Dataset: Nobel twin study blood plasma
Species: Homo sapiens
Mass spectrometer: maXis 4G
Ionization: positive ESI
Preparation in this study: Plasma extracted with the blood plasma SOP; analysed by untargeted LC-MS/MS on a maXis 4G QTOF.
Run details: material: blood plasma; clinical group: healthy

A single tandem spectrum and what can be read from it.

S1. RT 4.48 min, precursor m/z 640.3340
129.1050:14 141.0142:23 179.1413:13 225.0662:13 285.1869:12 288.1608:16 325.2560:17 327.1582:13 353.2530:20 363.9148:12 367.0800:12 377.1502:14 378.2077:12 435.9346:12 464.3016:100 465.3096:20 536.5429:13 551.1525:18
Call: Ion formula probably C32H50NO12+. A better scan would help confirm this.
